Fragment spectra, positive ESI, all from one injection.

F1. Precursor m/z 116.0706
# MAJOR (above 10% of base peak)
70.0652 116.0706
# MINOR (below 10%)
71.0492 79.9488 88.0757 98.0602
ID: Tentatively Proline, O=C(O)C1CCCN1 (C5H9NO2, [M+H]+). Likely class: Carboxylic acids and derivatives. Retention 73 s.
Structure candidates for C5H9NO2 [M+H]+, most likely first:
- Proline, O=C(O)C1CCCN1 (0.70)
- something else (0.30)
Peaks:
- m/z 116.0706 C5H10NO2+ (precursor)
- m/z 88.0757 C4H10NO+ loss of CO
- m/z 70.0652 C4H8N+ loss of CH2O2

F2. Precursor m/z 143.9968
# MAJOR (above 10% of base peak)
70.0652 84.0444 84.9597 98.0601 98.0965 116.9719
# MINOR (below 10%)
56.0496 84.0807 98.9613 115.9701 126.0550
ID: Unassigned. Retention 96 s.

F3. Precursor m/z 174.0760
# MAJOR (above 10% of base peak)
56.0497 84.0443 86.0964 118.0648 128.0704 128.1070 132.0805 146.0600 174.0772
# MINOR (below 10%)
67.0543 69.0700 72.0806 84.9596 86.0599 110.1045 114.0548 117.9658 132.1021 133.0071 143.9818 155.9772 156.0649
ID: The ion is C7H12NO4+. A better scan would help confirm this. Retention 91 s.

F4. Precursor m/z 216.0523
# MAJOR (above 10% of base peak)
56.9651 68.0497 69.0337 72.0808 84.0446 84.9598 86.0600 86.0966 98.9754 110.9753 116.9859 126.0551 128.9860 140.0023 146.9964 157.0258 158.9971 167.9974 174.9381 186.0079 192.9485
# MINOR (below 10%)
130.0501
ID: Low-mass fragments fit 130.0501 C5H8NO3+, 126.0551 C6H8NO2+, 86.0600 C4H8NO+, 84.0446 C4H6NO+, 72.0808 C4H10N+, 69.0337 C4H5O+, 68.0497 C4H6N+. Often a marker: 84.0446 (glutamate or glutamine fragment); isomers are possible. Retention 33 s.

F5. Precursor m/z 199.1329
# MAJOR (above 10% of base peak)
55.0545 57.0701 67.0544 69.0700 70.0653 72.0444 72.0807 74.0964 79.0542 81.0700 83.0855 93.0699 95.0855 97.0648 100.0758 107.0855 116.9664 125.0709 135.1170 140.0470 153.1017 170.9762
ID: Precursor loses CH2O2 + H2O to 135.1170. Low-mass fragments fit 135.1170 C10H15+, 125.0709 C6H9N2O+, 107.0855 C8H11+, 97.0648 C6H9O+, 95.0855 C7H11+, 93.0699 C7H9+, 83.0855 C6H11+, 81.0700 C6H9+, 79.0542 C6H7+, 74.0964 C4H12N+, 69.0700 C5H9+, 67.0544 C5H7+, 57.0701 C4H9+, 55.0545 C4H7+. Retention 93 s.

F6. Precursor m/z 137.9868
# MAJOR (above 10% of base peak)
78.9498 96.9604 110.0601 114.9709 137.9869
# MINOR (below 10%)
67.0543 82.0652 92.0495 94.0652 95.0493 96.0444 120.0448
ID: Reads as iron adduct ion (FeC4H6N2+). Retention 104 s.

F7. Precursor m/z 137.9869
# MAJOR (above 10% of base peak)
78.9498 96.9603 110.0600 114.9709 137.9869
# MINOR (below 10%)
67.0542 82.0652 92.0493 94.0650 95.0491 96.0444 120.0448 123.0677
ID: Reads as iron adduct ion (FeC4H6N2+). Retention 76 s.

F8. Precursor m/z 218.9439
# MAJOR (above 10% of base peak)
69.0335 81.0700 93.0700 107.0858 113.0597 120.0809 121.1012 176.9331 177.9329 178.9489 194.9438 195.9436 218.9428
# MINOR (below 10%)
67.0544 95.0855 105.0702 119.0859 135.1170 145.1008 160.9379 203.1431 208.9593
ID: Precursor loses C2H2O to 176.9331. Retention 36 s.

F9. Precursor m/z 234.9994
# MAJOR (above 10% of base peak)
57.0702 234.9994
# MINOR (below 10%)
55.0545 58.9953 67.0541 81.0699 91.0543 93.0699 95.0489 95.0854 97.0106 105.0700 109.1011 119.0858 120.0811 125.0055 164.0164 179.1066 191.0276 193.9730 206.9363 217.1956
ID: C10H7N2OS2+; most likely C10H6N2OS2 as [M+H]+. No structure assigned. Retention 105 s.

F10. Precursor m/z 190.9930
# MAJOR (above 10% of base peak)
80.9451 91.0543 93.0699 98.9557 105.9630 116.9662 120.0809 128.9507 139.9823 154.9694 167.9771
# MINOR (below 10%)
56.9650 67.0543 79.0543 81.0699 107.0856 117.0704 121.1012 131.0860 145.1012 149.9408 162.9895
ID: Likely inorganic or metal-containing ion. Retention 49 s.

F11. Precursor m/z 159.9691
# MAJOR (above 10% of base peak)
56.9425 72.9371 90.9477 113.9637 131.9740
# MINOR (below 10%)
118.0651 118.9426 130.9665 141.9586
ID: Likely inorganic or metal-containing ion. Retention 29 s.

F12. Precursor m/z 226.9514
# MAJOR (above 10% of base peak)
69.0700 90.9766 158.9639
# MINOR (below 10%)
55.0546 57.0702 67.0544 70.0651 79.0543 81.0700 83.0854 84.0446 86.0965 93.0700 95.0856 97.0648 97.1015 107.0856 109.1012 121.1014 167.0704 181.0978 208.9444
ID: Not annotated. Retention 15 s.

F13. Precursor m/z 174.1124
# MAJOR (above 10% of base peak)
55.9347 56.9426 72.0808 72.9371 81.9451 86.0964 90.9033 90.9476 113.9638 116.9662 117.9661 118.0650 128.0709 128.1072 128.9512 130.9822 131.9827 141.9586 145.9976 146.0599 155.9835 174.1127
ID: The ion is C8H16NO3+. Much of the strong signal is not assigned to this ion. Retention 29 s.

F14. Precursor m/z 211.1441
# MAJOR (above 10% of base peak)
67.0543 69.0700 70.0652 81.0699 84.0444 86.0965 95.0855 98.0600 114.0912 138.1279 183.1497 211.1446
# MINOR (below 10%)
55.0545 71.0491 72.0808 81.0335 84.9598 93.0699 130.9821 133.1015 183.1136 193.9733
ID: [M+H]+ of C11H18N2O2; probably Cyclo(proline-leucine), CC(C)CC1NC(=O)C2CCCN2C1=O or a near isomer. Retention 20 s.
Structure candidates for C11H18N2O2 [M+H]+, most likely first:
- Cyclo(proline-leucine), CC(C)CC1NC(=O)C2CCCN2C1=O (0.48)
- something else (0.52)
Peaks:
- m/z 211.1446 C11H19N2O2+ (precursor)
- m/z 183.1497 C10H19N2O+ loss of CO
- m/z 183.1136 C9H15N2O2+ loss of C2H4
- m/z 138.1279 C9H16N+ loss of C2H3NO2
- m/z 133.1015 C10H13+ loss of CH6N2O2
- m/z 114.0912 C6H12NO+ loss of C5H7NO
- m/z 98.0600 C5H8NO+ loss of C6H11NO
- m/z 95.0855 C7H11+ loss of C4H8N2O2
- m/z 93.0699 C7H9+ loss of C4H10N2O2
- m/z 86.0965 C5H12N+ loss of C6H7NO2
- m/z 84.0444 C4H6NO+ loss of C7H13NO
- m/z 81.0699 C6H9+ loss of C5H10N2O2
- m/z 81.0335 C5H5O+ loss of C6H14N2O
- m/z 72.0808 C4H10N+ loss of C7H9NO2
- m/z 71.0491 C4H7O+ loss of C7H12N2O
- m/z 70.0652 C4H8N+ loss of C7H11NO2
- m/z 69.0700 C5H9+ loss of C6H10N2O2
- m/z 67.0543 C5H7+ loss of C6H12N2O2
- m/z 55.0545 C4H7+ loss of C7H12N2O2

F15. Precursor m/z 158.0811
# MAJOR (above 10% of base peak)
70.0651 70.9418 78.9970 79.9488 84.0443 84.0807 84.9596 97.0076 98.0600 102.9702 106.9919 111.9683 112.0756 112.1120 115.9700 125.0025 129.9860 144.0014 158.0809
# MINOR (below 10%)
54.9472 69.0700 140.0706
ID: Best ion formula, uncertain: C7H12NO3+. Much of the strong signal is not assigned to this ion. Retention 21 s.

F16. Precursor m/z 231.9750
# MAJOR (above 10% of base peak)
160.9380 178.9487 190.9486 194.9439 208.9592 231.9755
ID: Likely inorganic or metal-containing ion. Retention 32 s.

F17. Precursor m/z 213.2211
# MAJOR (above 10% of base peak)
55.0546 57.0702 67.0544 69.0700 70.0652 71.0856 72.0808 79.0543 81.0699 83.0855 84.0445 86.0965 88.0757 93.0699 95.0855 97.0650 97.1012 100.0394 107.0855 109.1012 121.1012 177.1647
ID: Low-mass fragments fit 97.1012 C7H13+, 83.0855 C6H11+, 71.0856 C5H11+, 69.0700 C5H9+, 57.0702 C4H9+, 55.0546 C4H7+. Retention 11 s.

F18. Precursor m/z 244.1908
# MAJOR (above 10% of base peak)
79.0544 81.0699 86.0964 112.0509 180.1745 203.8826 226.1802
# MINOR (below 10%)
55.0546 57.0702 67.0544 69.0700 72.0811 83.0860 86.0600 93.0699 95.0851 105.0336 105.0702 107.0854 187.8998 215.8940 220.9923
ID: C13H26NO3+; most likely C13H25NO3 as [M+H]+. No structure assigned. Retention 74 s.
Peaks:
- m/z 226.1802 C13H24NO2+ loss of H2O
- m/z 180.1745 C12H22N+ loss of CH2O2 + H2O
- m/z 107.0854 C8H11+ loss of C5H15NO3
- m/z 105.0702 C8H9+ loss of C5H17NO3
- m/z 105.0336 C7H5O+ loss of C6H21NO2
- m/z 95.0851 C7H11+ loss of C6H15NO3
- m/z 93.0699 C7H9+ loss of C6H17NO3
- m/z 86.0964 C5H12N+ loss of C8H14O3
- m/z 86.0600 C4H8NO+ loss of C9H18O2
- m/z 83.0860 C6H11+ loss of C7H15NO3
- m/z 81.0699 C6H9+ loss of C7H17NO3
- m/z 79.0544 C6H7+ loss of C7H19NO3
- m/z 72.0811 C4H10N+ loss of C9H16O3
- m/z 69.0700 C5H9+ loss of C8H17NO3
- m/z 67.0544 C5H7+ loss of C8H19NO3
- m/z 57.0702 C4H9+ loss of C9H17NO3
- m/z 55.0546 C4H7+ loss of C9H19NO3

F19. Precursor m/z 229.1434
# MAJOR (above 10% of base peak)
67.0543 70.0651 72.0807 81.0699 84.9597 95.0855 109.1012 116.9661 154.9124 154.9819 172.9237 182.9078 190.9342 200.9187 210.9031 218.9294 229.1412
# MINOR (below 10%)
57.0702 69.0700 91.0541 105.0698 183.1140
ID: Low-mass fragments fit 109.1012 C8H13+, 95.0855 C7H11+, 81.0699 C6H9+, 72.0807 C4H10N+, 70.0651 C4H8N+, 69.0700 C5H9+, 67.0543 C5H7+, 57.0702 C4H9+. Often a marker: 70.0651 (proline immonium); isomers are possible. Retention 52 s.

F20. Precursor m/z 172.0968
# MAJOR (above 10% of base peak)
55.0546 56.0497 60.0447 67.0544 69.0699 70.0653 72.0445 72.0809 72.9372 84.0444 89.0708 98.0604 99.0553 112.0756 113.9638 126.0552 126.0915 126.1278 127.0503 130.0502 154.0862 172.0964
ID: C8H14NO3+; most likely C8H13NO3 as [M+H]+. No structure assigned. Retention 8 s.
Peaks:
- m/z 172.0964 C8H14NO3+ (precursor)
- m/z 154.0862 C8H12NO2+ loss of H2O
- m/z 130.0502 C5H8NO3+ loss of C3H6
- m/z 126.0915 C7H12NO+ loss of CH2O2
- m/z 126.0552 C6H8NO2+ loss of C2H6O
- m/z 112.0756 C6H10NO+ loss of C2H4O2
- m/z 98.0604 C5H8NO+ loss of C3H6O2
- m/z 84.0444 C4H6NO+ loss of C4H8O2
- m/z 72.0809 C4H10N+ loss of C4H4O3
- m/z 72.0445 C3H6NO+ loss of C5H8O2
- m/z 70.0653 C4H8N+ loss of C4H6O3
- m/z 69.0699 C5H9+ loss of C3H5NO3
- m/z 67.0544 C5H7+ loss of C3H7NO3
- m/z 60.0447 C2H6NO+ loss of C6H8O2
- m/z 56.0497 C3H6N+ loss of C5H8O3
- m/z 55.0546 C4H7+ loss of C4H7NO3

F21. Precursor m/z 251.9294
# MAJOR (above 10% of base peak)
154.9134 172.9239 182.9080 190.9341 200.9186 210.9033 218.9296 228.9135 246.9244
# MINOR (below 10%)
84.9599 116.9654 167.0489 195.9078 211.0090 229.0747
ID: Likely inorganic or metal-containing ion. Retention 36 s.

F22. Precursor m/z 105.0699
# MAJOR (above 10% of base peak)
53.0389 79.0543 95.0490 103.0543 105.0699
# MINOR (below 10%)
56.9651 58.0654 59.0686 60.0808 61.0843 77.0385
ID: The ion is C8H9+. Retention 133 s.

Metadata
MS platform: Q Exactive
Run type: blank
Method: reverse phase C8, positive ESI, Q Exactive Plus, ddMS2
Dataset: Mice GIMap Large-Intestine Positive
